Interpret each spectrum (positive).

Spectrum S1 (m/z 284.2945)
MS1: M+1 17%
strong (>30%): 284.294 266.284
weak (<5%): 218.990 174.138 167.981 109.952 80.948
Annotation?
C18H38NO+; most likely C18H37NO as [M+H]+. No structure assigned. RT 1.2 min. CE 30.
Peak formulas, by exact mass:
284.294 = C18H38NO+ precursor
266.284 = C18H36N+ (H2O lost)

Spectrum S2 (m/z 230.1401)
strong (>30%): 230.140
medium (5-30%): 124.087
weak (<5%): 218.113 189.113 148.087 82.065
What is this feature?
Ion formula probably C12H16N5+. This spectrum alone may not be enough to confirm it. RT 1.4 min. CE 30.
Peak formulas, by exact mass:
230.140 = C12H16N5+ precursor
189.113 = C10H13N4+ (C2H3N lost)
148.087 = C8H10N3+ (C4H6N2 lost)
124.087 = C6H10N3+
82.065 = C5H8N+

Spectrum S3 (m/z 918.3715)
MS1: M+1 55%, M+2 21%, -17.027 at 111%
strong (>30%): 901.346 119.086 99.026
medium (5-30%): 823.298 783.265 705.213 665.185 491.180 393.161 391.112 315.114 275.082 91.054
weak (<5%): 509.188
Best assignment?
Neutral losses: NH3 to 901.346. By mass alone: 119.086 C9H11+, 91.054 C7H7+. Often a marker: 91.054 (benzyl or tropylium); isomers are possible. No formula scored well. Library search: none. RT 3.7 min. CE 30.

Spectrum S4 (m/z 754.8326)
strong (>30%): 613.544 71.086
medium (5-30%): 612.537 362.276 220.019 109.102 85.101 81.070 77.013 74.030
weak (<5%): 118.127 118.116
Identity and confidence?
By mass alone: 85.101 C6H13+, 81.070 C6H9+, 71.086 C5H11+. No formula scored well. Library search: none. RT 5.4 min. CE 30.

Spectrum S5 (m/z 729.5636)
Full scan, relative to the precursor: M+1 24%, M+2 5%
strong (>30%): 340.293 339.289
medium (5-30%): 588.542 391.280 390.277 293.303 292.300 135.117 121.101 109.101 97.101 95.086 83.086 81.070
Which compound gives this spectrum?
The ion is C41H79NO7P+. Class: Glycerophospholipids. The selected precursor is its M+1 isotope peak. RT 6.0 min. CE 30.

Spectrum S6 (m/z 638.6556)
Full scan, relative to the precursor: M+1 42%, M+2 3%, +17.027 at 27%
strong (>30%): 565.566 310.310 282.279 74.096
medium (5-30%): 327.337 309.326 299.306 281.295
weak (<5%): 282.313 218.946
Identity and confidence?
Formula candidates: C40H84N3O2+ 0.67. Under C40H84N3O2+: assigned ions: 565.566 C36H73N2O2+, 327.337 C20H43N2O+, 310.310 C20H40NO+, 309.326 C20H41N2+, 299.306 C18H39N2O+, 282.279 C18H36NO+, 281.295 C18H37N2+, 74.096 C4H12N+. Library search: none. RT 6.4 min. CE 30.

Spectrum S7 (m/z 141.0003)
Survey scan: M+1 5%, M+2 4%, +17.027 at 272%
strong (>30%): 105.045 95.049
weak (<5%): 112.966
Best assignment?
The ion is C6H5O2S+. This scan alone may not settle the call. Much of the strong signal is not assigned to this ion. RT 8.6 min. CE 30.

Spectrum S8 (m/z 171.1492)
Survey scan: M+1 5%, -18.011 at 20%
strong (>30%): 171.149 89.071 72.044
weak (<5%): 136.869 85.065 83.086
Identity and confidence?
C9H19N2O+; most likely C9H18N2O as [M+H]+. No structure assigned. RT 9.0 min. CE 30.
Peak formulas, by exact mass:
171.149 = C9H19N2O+ precursor
89.071 = C3H9N2O+ (C6H10 lost)
83.086 = C6H11+ (C3H8N2O lost)
72.044 = C3H6NO+ (C6H13N lost)
Chance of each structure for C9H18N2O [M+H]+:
14% 3-Cyclohexyl-1,1-dimethylurea, CN(C)C(=O)NC1CCCCC1
86% something else

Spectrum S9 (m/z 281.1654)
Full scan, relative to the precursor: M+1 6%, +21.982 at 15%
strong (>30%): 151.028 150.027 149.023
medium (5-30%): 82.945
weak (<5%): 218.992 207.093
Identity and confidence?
Ion formula probably C16H23O4+. The selected precursor is its M+2 isotope peak. RT 9.5 min. CE 30.

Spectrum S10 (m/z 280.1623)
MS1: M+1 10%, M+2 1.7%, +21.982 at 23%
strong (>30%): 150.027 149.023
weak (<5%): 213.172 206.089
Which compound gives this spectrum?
[M+H]+ of C16H22O4; a weak lead is Dibutyl phthalate, CCCCOC(=O)c1ccccc1C(=O)OCCCC or something close to it. Class: Benzene and substituted derivatives. The selected precursor is its M+1 isotope peak. RT 9.8 min. CE 30.

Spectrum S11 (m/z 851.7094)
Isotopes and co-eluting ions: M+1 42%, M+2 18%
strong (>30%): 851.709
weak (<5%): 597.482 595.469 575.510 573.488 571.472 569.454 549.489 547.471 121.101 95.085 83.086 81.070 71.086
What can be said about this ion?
The ion is C53H96NaO6+. Class: Glycerolipids. RT 10.0 min. CE 30.
Peak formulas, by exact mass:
851.709 = C53H96NaO6+ precursor
595.469 = C37H64NaO4+
573.488 = C37H65O4+
571.472 = C37H63O4+
569.454 = C35H62NaO4+
549.489 = C35H65O4+
547.471 = C35H63O4+
121.101 = C9H13+
95.085 = C7H11+
83.086 = C6H11+
81.070 = C6H9+
71.086 = C5H11+

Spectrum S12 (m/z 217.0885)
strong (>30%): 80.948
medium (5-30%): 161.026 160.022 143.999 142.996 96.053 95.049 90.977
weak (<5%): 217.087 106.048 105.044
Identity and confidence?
By mass alone: 95.049 C6H7O+. No formula scored well. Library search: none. The spectrum may be mixed. RT 12.7 min. CE 30.

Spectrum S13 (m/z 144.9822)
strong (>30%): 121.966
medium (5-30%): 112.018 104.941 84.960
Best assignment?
Likely inorganic or metal-containing ion. RT 13.0 min. CE 30.

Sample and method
Organism or sample type: Homo sapiens
MS platform: Thermo Q Exactive HF hybrid Orbitrap
Method: reversed phase C18, positive mode
Genotype: HADHA mutant
Time: 6 days
Material: iPSC-derived cardiomyocytes
Treatment: fatty acid supplementation
Mass range: lowmz
Study: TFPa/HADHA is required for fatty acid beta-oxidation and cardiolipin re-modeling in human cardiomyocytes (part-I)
